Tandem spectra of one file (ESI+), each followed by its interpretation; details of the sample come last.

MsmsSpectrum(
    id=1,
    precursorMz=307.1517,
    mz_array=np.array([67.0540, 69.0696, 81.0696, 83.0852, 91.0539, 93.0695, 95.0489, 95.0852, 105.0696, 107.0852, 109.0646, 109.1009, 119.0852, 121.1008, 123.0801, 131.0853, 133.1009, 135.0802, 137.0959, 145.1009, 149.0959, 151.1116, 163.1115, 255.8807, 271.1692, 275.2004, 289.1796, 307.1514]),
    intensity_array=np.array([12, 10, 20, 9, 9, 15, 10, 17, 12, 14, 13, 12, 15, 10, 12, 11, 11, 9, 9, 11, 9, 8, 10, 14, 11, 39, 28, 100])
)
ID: The ion is C15H24NaO5+. This ion alone may not settle the call. Confidence 0.97. Retention time: 8.3 min.
Peak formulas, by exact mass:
  307.1514 precursor
  163.1115 C11H15O+
  151.1116 C10H15O+
  149.0959 C10H13O+
  145.1009 C11H13+
  137.0959 C9H13O+
  135.0802 C9H11O+
  133.1009 C10H13+
  131.0853 C10H11+
  123.0801 C8H11O+
  121.1008 C9H13+
  119.0852 C9H11+
  109.1009 C8H13+
  109.0646 C7H9O+
  107.0852 C8H11+
  105.0696 C8H9+
  95.0852 C7H11+
  95.0489 C6H7O+
  93.0695 C7H9+
  91.0539 C7H7+
  83.0852 C6H11+
  81.0696 C6H9+
  69.0696 C5H9+
  67.0540 C5H7+

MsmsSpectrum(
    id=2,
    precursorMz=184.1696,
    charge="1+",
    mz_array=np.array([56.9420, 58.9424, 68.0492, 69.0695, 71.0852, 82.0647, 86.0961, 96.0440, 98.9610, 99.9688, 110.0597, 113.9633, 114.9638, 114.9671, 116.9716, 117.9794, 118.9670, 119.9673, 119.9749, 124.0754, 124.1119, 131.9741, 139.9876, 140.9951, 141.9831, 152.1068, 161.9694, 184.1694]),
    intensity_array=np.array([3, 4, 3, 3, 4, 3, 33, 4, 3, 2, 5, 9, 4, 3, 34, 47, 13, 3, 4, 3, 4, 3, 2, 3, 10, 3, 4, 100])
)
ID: The ion is C11H22NO+. This scan alone may not settle the call. Retention time: 8.4 min.

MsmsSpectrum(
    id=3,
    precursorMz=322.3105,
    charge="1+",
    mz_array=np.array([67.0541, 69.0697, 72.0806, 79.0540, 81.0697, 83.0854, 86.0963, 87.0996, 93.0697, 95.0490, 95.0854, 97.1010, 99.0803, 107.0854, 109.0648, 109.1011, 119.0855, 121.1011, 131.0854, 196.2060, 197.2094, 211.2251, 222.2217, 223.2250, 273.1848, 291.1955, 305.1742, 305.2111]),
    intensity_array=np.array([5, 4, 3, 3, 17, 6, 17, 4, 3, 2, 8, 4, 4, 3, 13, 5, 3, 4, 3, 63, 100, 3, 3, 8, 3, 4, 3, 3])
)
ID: Best ion formula, uncertain: C21H40NO+. This scan alone may not settle the call. Confidence 0.77. Retention time: 8.4 min.
Peak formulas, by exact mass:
  196.2060 C13H26N+
  121.1011 C9H13+
  109.1011 C8H13+
  109.0648 C7H9O+
  99.0803 C6H11O+
  95.0854 C7H11+
  86.0963 C5H12N+
  83.0854 C6H11+
  81.0697 C6H9+
  69.0697 C5H9+
  67.0541 C5H7+

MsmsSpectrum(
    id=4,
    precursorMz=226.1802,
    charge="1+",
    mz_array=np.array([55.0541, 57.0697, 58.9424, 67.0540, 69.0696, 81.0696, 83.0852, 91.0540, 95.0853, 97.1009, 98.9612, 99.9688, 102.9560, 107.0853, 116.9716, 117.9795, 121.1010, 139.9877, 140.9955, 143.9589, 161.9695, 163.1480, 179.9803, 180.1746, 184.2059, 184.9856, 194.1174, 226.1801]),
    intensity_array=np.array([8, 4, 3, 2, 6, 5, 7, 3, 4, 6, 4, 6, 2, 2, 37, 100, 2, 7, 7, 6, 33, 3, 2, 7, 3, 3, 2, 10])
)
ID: The ion is C13H24NO2+. This scan alone may not settle the call. Some main peaks are unassigned, so the spectrum may be mixed. Retention time: 8.6 min.

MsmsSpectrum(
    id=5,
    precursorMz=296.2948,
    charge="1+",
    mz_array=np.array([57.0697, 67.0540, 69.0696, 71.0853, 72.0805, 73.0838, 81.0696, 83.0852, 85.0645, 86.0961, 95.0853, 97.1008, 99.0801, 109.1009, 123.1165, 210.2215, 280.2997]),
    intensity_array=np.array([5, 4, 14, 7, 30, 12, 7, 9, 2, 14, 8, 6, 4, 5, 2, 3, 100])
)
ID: The ion is C19H38NO+. Retention time: 8.7 min.

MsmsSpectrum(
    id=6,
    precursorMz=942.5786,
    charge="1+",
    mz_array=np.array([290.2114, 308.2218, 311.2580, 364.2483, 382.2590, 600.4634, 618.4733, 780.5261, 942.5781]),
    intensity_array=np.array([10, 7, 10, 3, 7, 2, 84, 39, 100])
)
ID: Best ion formula, uncertain: C49H84NO16+. Confidence 0.58. Retention time: 8.7 min.
Peak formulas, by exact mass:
  942.5781 precursor
  780.5261 C43H74NO11+
  618.4733 C37H64NO6+
  382.2590 C21H36NO5+
  311.2580 C19H35O3+
  308.2218 C18H30NO3+
  290.2114 C18H28NO2+

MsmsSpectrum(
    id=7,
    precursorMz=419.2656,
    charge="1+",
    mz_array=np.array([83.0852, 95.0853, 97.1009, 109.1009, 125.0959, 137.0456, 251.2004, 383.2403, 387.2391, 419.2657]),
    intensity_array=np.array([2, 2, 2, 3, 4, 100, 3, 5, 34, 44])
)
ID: C22H35N4O4+; most likely C22H34N4O4 as [M+H]+. No structure assigned. Confidence 0.87. Retention time: 8.8 min.
Peak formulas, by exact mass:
  419.2657 precursor
  387.2391 C21H31N4O3+ (CH4O lost)
  137.0456 C5H5N4O+
  125.0959 C8H13O+

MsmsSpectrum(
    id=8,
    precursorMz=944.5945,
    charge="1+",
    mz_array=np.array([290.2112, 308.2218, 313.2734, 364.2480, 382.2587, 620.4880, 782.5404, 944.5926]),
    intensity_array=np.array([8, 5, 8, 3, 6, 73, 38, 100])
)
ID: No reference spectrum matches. Formula: undetermined. Neutral losses: C6H10O5 to 782.5404, C12H20O10 to 620.4880. Retention time: 8.9 min.

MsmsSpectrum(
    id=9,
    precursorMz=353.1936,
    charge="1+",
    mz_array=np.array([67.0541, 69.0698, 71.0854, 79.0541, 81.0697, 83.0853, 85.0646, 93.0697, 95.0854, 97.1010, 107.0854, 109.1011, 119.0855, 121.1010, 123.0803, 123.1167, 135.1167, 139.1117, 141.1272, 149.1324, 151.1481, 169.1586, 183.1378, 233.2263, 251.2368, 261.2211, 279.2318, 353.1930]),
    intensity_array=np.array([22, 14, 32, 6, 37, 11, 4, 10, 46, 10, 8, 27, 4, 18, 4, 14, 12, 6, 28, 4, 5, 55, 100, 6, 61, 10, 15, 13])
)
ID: Best ion formula, uncertain: C17H30NaO6+. This ion alone may not settle the call. Confidence 0.70. Retention time: 9.1 min.
Peak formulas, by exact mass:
  353.1930 precursor
  183.1378 C11H19O2+
  169.1586 C11H21O+
  151.1481 C11H19+
  149.1324 C11H17+
  141.1272 C9H17O+
  139.1117 C9H15O+
  135.1167 C10H15+
  123.1167 C9H15+
  123.0803 C8H11O+
  121.1010 C9H13+
  109.1011 C8H13+
  107.0854 C8H11+
  97.1010 C7H13+
  95.0854 C7H11+
  93.0697 C7H9+
  83.0853 C6H11+
  81.0697 C6H9+
  79.0541 C6H7+
  71.0854 C5H11+
  69.0698 C5H9+
  67.0541 C5H7+

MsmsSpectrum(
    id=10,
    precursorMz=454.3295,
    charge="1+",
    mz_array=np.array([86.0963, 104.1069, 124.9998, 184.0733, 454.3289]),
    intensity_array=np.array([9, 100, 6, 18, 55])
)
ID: Likely the lipid LPC O-14:0 (C22H48NO6P, [M+H]+). Confidence 0.80. Retention time: 9.2 min.
Peak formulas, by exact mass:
  454.3289 precursor
  184.0733 C5H15NO4P+
  124.9998 C2H6O4P+
  104.1069 C5H14NO+
  86.0963 C5H12N+

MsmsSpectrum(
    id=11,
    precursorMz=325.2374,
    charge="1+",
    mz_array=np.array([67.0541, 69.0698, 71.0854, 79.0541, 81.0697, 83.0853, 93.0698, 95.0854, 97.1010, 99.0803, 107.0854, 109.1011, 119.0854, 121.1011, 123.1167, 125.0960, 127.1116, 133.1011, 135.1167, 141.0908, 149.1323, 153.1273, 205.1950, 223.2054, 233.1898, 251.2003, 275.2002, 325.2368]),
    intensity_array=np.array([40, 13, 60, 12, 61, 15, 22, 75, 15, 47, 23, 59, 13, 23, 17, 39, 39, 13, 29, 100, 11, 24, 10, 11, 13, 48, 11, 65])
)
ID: A weak lead: MG 16:2;O, C19H34O5, [M+H-H2O]+. Confidence 0.51. Retention time: 9.2 min.
Peak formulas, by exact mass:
  325.2368 precursor
  275.2002 C18H27O2+ (CH6O2 lost)
  251.2003 C16H27O2+ (C3H6O2 lost)
  233.1898 C16H25O+ (C3H8O3 lost)
  223.2054 C15H27O+
  205.1950 C15H25+
  153.1273 C10H17O+
  149.1323 C11H17+
  141.0908 C8H13O2+
  135.1167 C10H15+
  133.1011 C10H13+
  127.1116 C8H15O+
  125.0960 C8H13O+
  123.1167 C9H15+
  121.1011 C9H13+
  119.0854 C9H11+
  109.1011 C8H13+
  107.0854 C8H11+
  99.0803 C6H11O+
  97.1010 C7H13+
  95.0854 C7H11+
  93.0698 C7H9+
  83.0853 C6H11+
  81.0697 C6H9+
  79.0541 C6H7+
  71.0854 C5H11+
  69.0698 C5H9+
  67.0541 C5H7+

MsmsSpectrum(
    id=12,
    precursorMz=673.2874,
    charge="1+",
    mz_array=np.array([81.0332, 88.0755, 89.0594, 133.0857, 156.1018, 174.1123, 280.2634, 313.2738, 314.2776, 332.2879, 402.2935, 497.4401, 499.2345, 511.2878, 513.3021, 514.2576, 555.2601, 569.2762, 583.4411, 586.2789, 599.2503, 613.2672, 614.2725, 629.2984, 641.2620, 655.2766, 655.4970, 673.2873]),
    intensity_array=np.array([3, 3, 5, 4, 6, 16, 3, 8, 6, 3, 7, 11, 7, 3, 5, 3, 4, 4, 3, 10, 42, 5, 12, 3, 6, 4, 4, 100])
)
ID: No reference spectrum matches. Formula: undetermined. Fragments with one fitting formula: 174.1123 C8H16NO3+, 156.1018 C8H14NO2+, 133.0857 C6H13O3+, 89.0594 C4H9O2+, 88.0755 C4H10NO+, 81.0332 C5H5O+. Retention time: 9.5 min.

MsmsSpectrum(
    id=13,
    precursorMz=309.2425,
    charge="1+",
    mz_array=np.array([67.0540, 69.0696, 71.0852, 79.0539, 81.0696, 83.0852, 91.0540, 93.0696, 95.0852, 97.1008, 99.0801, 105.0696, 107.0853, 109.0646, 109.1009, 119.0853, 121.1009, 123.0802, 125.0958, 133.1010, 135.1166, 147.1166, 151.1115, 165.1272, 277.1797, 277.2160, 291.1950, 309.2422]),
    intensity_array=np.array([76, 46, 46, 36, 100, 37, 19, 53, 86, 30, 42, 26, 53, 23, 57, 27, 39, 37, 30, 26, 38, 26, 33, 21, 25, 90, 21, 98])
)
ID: A weak lead: FA 18:3;O methyl ester, C19H32O3, [M+H]+. Confidence 0.62. Retention time: 9.5 min.
Peak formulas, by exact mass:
  309.2422 precursor
  277.2160 C18H29O2+ (CH4O lost)
  165.1272 C11H17O+
  151.1115 C10H15O+
  147.1166 C11H15+
  135.1166 C10H15+
  133.1010 C10H13+
  125.0958 C8H13O+
  123.0802 C8H11O+
  121.1009 C9H13+
  119.0853 C9H11+
  109.1009 C8H13+
  109.0646 C7H9O+
  107.0853 C8H11+
  105.0696 C8H9+
  99.0801 C6H11O+
  97.1008 C7H13+
  95.0852 C7H11+
  93.0696 C7H9+
  91.0540 C7H7+
  83.0852 C6H11+
  81.0696 C6H9+
  79.0539 C6H7+
  71.0852 C5H11+
  69.0696 C5H9+
  67.0540 C5H7+

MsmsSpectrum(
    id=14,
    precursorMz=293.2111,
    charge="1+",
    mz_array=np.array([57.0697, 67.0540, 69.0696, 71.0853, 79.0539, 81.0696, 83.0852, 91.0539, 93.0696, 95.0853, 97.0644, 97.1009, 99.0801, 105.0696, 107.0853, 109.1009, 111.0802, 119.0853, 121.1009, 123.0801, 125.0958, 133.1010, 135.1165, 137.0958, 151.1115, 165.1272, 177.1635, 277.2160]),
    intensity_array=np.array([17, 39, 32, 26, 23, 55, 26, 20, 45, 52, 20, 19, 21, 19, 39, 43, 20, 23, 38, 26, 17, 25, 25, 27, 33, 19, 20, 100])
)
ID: The ion is C18H29O3+. Confidence 1.00. Retention time: 9.5 min.
Peak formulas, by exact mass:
  177.1635 C13H21+
  165.1272 C11H17O+
  151.1115 C10H15O+
  137.0958 C9H13O+
  135.1165 C10H15+
  133.1010 C10H13+
  125.0958 C8H13O+
  123.0801 C8H11O+
  121.1009 C9H13+
  119.0853 C9H11+
  111.0802 C7H11O+
  109.1009 C8H13+
  107.0853 C8H11+
  105.0696 C8H9+
  99.0801 C6H11O+
  97.1009 C7H13+
  97.0644 C6H9O+
  95.0853 C7H11+
  93.0696 C7H9+
  91.0539 C7H7+
  83.0852 C6H11+
  81.0696 C6H9+
  79.0539 C6H7+
  71.0853 C5H11+
  69.0696 C5H9+
  67.0540 C5H7+
  57.0697 C4H9+

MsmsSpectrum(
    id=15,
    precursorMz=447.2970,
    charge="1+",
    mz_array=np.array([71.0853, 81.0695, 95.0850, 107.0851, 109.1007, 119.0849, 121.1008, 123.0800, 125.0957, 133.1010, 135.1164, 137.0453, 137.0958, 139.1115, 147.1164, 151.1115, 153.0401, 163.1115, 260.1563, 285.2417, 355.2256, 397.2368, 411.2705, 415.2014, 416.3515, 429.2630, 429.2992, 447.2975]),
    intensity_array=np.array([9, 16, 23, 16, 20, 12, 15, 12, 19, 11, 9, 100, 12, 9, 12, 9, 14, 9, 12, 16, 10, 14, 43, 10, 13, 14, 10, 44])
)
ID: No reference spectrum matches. Formula: undetermined. Fragments with one fitting formula: 163.1115 C11H15O+, 151.1115 C10H15O+, 147.1164 C11H15+, 139.1115 C9H15O+, 137.0958 C9H13O+, 137.0453 C5H5N4O+, 135.1164 C10H15+, 133.1010 C10H13+, 125.0957 C8H13O+, 123.0800 C8H11O+, 121.1008 C9H13+, 119.0849 C9H11+, 109.1007 C8H13+, 107.0851 C8H11+, 95.0850 C7H11+, 81.0695 C6H9+, 71.0853 C5H11+. Retention time: 9.6 min.

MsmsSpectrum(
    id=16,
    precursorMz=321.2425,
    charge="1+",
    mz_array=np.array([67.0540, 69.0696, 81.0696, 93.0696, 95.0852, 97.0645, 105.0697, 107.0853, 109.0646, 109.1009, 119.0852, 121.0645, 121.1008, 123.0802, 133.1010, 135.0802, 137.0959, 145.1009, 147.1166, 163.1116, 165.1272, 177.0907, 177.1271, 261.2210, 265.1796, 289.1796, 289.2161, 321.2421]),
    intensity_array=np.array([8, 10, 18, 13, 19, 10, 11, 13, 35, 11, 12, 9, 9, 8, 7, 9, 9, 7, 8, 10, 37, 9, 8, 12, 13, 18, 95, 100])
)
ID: C20H33O3+; most likely C20H32O3 as [M+H]+. No structure assigned. Confidence 0.82. Retention time: 9.6 min.
Peak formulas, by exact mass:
  321.2421 precursor
  289.2161 C19H29O2+ (CH4O lost)
  265.1796 C16H25O3+ (C4H8 lost)
  261.2210 C18H29O+ (C2H4O2 lost)
  177.1271 C12H17O+
  177.0907 C11H13O2+
  165.1272 C11H17O+
  163.1116 C11H15O+
  147.1166 C11H15+
  145.1009 C11H13+
  137.0959 C9H13O+
  135.0802 C9H11O+
  133.1010 C10H13+
  123.0802 C8H11O+
  121.1008 C9H13+
  121.0645 C8H9O+
  119.0852 C9H11+
  109.1009 C8H13+
  109.0646 C7H9O+
  107.0853 C8H11+
  105.0697 C8H9+
  97.0645 C6H9O+
  95.0852 C7H11+
  93.0696 C7H9+
  81.0696 C6H9+
  69.0696 C5H9+
  67.0540 C5H7+

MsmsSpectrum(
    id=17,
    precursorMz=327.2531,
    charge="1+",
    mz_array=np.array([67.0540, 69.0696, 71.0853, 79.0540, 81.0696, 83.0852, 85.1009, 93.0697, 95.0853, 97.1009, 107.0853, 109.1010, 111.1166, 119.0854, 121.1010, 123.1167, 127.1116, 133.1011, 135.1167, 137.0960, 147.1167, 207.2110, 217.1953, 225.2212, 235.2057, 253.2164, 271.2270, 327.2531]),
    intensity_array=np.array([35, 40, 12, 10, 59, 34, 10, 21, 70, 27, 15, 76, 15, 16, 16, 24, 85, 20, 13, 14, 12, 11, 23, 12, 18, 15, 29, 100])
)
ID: A weak lead: MG 16:1;O, C19H36O5, [M+H-H2O]+. Confidence 0.53. Retention time: 9.7 min.
Peak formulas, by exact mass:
  327.2531 precursor
  271.2270 C16H31O3+ (C3H4O lost)
  253.2164 C16H29O2+ (C3H6O2 lost)
  235.2057 C16H27O+ (C3H8O3 lost)
  225.2212 C15H29O+
  217.1953 C16H25+
  207.2110 C15H27+
  147.1167 C11H15+
  137.0960 C9H13O+
  135.1167 C10H15+
  133.1011 C10H13+
  127.1116 C8H15O+
  123.1167 C9H15+
  121.1010 C9H13+
  119.0854 C9H11+
  111.1166 C8H15+
  109.1010 C8H13+
  107.0853 C8H11+
  97.1009 C7H13+
  95.0853 C7H11+
  93.0697 C7H9+
  85.1009 C6H13+
  83.0852 C6H11+
  81.0696 C6H9+
  79.0540 C6H7+
  71.0853 C5H11+
  69.0696 C5H9+
  67.0540 C5H7+

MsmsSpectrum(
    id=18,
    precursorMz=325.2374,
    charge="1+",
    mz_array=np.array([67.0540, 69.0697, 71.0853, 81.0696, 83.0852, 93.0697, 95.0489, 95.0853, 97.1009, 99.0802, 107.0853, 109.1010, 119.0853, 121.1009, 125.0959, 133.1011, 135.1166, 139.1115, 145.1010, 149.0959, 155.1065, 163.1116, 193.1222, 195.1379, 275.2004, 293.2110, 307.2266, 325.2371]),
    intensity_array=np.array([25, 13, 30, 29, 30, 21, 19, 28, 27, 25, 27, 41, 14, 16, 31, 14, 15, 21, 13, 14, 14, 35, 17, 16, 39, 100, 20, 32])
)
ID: A weak lead: FA 18:3;O2 methyl ester, C19H32O4, [M+H]+. Confidence 0.52. Retention time: 9.7 min.
Peak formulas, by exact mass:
  325.2371 precursor
  307.2266 C19H31O3+ (H2O lost)
  293.2110 C18H29O3+ (CH4O lost)
  275.2004 C18H27O2+ (CH6O2 lost)
  195.1379 C12H19O2+
  193.1222 C12H17O2+
  163.1116 C11H15O+
  155.1065 C9H15O2+
  149.0959 C10H13O+
  145.1010 C11H13+
  139.1115 C9H15O+
  135.1166 C10H15+
  133.1011 C10H13+
  125.0959 C8H13O+
  121.1009 C9H13+
  119.0853 C9H11+
  109.1010 C8H13+
  107.0853 C8H11+
  99.0802 C6H11O+
  97.1009 C7H13+
  95.0853 C7H11+
  95.0489 C6H7O+
  93.0697 C7H9+
  83.0852 C6H11+
  81.0696 C6H9+
  71.0853 C5H11+
  69.0697 C5H9+
  67.0540 C5H7+

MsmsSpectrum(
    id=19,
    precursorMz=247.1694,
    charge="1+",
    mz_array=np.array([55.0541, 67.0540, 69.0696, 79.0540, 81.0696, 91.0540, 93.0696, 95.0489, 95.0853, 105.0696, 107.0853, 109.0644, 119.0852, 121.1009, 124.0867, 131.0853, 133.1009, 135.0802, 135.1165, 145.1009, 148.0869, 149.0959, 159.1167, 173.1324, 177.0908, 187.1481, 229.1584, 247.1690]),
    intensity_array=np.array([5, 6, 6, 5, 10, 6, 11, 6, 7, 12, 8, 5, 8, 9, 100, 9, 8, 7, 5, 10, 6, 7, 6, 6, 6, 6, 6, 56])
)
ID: The ion is C16H23O2+. Retention time: 10.0 min.

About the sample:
MS platform: Orbitrap Fusion Lumos
Material: algal extract
Method: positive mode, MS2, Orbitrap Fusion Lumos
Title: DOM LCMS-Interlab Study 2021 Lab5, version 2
